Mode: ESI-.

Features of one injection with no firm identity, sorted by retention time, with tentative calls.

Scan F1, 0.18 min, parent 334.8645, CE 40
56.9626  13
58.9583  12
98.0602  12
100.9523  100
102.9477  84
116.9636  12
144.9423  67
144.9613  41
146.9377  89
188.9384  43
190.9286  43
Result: Reads as inorganic or metal-containing ion.

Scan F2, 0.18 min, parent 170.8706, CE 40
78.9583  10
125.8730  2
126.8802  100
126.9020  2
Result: Reads as inorganic or metal-containing ion. A better scan would help confirm this.

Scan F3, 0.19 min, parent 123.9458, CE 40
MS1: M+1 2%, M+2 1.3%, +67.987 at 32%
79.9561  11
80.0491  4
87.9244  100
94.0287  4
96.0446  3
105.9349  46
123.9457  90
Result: Reads as inorganic or metal-containing ion.

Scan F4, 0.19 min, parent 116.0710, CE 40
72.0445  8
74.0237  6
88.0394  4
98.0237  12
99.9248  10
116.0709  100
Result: Ion C5H10NO2-, likely [M-H]- of C5H11NO2; structure open. The spectrum may be mixed.

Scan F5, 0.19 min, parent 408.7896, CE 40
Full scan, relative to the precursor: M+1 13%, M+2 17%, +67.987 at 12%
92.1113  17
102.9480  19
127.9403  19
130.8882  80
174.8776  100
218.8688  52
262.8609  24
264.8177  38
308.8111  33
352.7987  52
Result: Reads as inorganic or metal-containing ion.

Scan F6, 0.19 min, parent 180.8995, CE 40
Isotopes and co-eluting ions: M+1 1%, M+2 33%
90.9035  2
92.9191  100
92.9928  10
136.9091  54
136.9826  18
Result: Reads as inorganic or metal-containing ion.

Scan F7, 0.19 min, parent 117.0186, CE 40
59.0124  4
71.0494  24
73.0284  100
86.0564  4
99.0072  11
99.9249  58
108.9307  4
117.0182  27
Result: Composition C4H5O4-; not identified further. A better scan would help confirm this. The spectrum may be mixed.
Fragment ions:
- m/z 117.0182 precursor
- m/z 99.0072 C4H3O3-
- m/z 73.0284 C3H5O2-
- m/z 59.0124 C2H3O2-

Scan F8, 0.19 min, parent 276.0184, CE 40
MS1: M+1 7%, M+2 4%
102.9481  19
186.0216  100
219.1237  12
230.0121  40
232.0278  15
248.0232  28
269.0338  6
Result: Tentative composition C9H10NO7S-.
Fragment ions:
- m/z 248.0232 C8H10NO6S-
- m/z 232.0278 C8H10NO5S-
- m/z 230.0121 C8H8NO5S-
- m/z 186.0216 C7H8NO3S-

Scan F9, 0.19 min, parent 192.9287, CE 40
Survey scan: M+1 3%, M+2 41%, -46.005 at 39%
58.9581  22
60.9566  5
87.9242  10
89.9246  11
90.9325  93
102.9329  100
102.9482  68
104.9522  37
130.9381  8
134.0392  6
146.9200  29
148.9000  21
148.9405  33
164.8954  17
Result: Reads as inorganic or metal-containing ion.

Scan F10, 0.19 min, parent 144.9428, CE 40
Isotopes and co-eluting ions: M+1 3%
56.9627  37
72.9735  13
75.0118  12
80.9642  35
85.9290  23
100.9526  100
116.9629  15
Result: Reads as inorganic or metal-containing ion.

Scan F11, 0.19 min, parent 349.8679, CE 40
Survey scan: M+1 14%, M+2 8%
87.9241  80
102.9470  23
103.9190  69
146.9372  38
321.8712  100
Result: Reads as inorganic or metal-containing ion.

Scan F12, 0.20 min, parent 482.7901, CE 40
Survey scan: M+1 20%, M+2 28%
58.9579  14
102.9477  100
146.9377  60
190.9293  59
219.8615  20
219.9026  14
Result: Reads as inorganic or metal-containing ion.

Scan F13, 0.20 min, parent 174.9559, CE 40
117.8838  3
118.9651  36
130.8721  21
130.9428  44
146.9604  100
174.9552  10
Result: Reads as inorganic or metal-containing ion.

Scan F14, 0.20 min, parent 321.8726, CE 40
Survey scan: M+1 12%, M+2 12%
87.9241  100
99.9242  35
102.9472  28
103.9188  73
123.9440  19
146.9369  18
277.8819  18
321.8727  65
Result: Reads as inorganic or metal-containing ion.

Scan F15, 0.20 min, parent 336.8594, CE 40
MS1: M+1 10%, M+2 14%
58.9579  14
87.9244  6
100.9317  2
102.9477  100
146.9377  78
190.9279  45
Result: Reads as inorganic or metal-containing ion.

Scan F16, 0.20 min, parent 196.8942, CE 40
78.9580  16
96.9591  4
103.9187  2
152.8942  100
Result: Reads as inorganic or metal-containing ion. The spectrum may be mixed.
